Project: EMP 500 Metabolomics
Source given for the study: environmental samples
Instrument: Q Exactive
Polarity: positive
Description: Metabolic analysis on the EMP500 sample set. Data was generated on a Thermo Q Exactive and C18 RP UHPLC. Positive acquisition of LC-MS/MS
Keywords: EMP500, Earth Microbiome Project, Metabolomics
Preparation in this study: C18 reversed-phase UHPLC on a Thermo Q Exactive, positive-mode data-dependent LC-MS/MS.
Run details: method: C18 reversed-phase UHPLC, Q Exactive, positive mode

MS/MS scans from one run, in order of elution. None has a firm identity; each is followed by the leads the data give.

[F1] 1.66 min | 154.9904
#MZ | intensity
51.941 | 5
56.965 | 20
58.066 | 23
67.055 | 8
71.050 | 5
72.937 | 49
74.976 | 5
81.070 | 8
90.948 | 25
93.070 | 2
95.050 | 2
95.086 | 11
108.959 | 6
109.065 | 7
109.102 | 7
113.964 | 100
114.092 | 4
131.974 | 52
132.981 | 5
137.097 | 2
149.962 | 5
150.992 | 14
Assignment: Likely inorganic or metal-containing ion. Estimated probability 0.80.

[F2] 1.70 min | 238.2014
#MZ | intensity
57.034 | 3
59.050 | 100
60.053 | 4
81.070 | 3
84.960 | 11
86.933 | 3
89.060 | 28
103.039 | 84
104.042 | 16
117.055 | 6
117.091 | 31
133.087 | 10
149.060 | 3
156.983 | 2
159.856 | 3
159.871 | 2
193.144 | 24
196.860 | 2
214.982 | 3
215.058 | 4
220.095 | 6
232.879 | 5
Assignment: Tentative composition C11H28NO4+. A better scan would help confirm this. Estimated probability 0.77.
Peaks:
  59.050 C3H7O+ (loss of C8H21NO3)
  89.060 C4H9O2+ (loss of C7H19NO2)
  103.039 C4H7O3+ (loss of C7H21NO)
  117.055 C5H9O3+ (loss of C6H19NO)
  117.091 C6H13O2+ (loss of C5H15NO2)
  193.144 C9H21O4+ (loss of C2H7N)

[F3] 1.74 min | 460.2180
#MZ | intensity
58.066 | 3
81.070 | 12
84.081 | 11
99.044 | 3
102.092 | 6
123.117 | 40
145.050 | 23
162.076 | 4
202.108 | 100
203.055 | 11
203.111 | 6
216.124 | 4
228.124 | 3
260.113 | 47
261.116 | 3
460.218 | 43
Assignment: Tentative composition C21H34NO10+. Estimated probability 0.58.
Peaks:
  81.070 C6H9+
  84.081 C5H10N+
  102.092 C5H12NO+
  123.117 C9H15+
  145.050 C6H9O4+
  202.108 C9H16NO4+
  203.055 C8H11O6+
  260.113 C11H18NO6+
  460.218 C21H34NO10+ (precursor)
Candidates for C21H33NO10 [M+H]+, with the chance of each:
  CC1(C)CC(OC(=O)CCC(=O)O)CC(C)(C)N1CCOC(=O)CCC(=O)OCC(=O)O (in silico) 11%
  none of these 89%

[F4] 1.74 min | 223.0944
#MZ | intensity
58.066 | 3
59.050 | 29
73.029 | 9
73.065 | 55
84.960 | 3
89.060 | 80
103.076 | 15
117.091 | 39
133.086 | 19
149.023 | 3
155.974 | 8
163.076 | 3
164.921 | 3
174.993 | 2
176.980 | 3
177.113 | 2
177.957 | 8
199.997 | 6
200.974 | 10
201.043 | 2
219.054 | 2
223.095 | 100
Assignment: Tentative composition C10H16NaO4+. A better scan would help confirm this. Estimated probability 0.75.
Peaks:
  59.050 C3H7O+ (loss of C7H9NaO3)
  73.029 C3H5O2+ (loss of C7H11NaO2)
  73.065 C4H9O+ (loss of C6H7NaO3)
  89.060 C4H9O2+ (loss of C6H7NaO2)
  103.076 C5H11O2+ (loss of C5H5NaO2)
  117.091 C6H13O2+ (loss of C4H3NaO2)
  133.086 C6H13O3+ (loss of C4H3NaO)
  223.095 C10H16NaO4+ (precursor)

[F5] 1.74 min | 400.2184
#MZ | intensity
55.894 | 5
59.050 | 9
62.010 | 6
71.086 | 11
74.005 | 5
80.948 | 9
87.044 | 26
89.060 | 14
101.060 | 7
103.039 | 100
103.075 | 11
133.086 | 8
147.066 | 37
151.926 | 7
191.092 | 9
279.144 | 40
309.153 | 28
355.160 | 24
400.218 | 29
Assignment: Ion C16H34NO10+, likely [M+NH4]+ of C16H30O10; structure open. A better scan would help confirm this. Estimated probability 0.83.
Peaks:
  59.050 C3H7O+
  71.086 C5H11+
  87.044 C4H7O2+
  89.060 C4H9O2+
  101.060 C5H9O2+
  103.039 C4H7O3+
  103.075 C5H11O2+
  133.086 C6H13O3+
  147.066 C6H11O4+
  191.092 C8H15O5+
  279.144 C12H23O7+ (loss of C4H11NO3)
  309.153 C13H25O8+ (loss of C3H9NO2)
  355.160 C14H27O10+ (loss of C2H7N)
  400.218 C16H34NO10+ (precursor)
Candidates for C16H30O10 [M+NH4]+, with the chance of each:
  O=C(O)CCC(=O)OCCOCCOCCOCCOCCOCCO (in silico) 12%
  none of these 88%

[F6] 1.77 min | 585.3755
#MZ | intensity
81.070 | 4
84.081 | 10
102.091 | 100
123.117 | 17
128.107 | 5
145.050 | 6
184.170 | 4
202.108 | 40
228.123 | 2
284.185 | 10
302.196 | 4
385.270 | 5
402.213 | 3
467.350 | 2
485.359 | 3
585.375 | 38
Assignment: Tentative composition C30H53N2O9+. Estimated probability 0.69.
Peaks:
  81.070 C6H9+
  84.081 C5H10N+
  102.091 C5H12NO+
  123.117 C9H15+
  128.107 C7H14NO+
  145.050 C6H9O4+
  202.108 C9H16NO4+
  284.185 C15H26NO4+
  302.196 C15H28NO5+
  385.270 C20H37N2O5+
  585.375 C30H53N2O9+ (precursor)
Candidates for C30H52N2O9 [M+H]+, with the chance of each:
  CC1(C)CC(OC(=O)CCC(=O)OC2CC(C)(C)N(CCOC(=O)CCC(=O)O)C(C)(C)C2)CC(C)(C)N1CCO (in silico) 10%
  none of these 90%

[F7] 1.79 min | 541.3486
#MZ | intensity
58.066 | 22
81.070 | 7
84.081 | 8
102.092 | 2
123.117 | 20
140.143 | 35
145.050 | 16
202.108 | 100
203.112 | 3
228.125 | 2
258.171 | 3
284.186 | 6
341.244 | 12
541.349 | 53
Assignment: Tentative composition C28H49N2O8+. Estimated probability 0.51.
Peaks:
  58.066 C3H8N+
  81.070 C6H9+
  84.081 C5H10N+
  123.117 C9H15+
  140.143 C9H18N+
  145.050 C6H9O4+
  202.108 C9H16NO4+
  284.186 C15H26NO4+
  341.244 C18H33N2O4+
  541.349 C28H49N2O8+ (precursor)

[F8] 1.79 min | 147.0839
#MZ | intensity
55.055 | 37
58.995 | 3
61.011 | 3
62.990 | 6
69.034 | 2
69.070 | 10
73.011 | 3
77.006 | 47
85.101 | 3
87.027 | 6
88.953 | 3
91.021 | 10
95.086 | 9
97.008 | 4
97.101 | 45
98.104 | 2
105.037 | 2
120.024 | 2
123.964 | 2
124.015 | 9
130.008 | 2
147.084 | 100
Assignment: Ion C7H15OS+, likely [M+H]+ of C7H14OS; structure open. Estimated probability 0.85.
Peaks:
  55.055 C4H7+ (loss of C3H8OS)
  58.995 C2H3S+ (loss of C5H12O)
  61.011 C2H5S+ (loss of C5H10O)
  62.990 CH3OS+ (loss of C6H12)
  69.034 C4H5O+ (loss of C3H10S)
  69.070 C5H9+ (loss of C2H6OS)
  73.011 C3H5S+ (loss of C4H10O)
  77.006 C2H5OS+ (loss of C5H10)
  85.101 C6H13+ (loss of CH2OS)
  87.027 C4H7S+ (loss of C3H8O)
  91.021 C3H7OS+ (loss of C4H8)
  95.086 C7H11+ (loss of H4OS)
  97.101 C7H13+ (loss of H2OS)
  105.037 C4H9OS+ (loss of C3H6)
  147.084 C7H15OS+ (precursor)
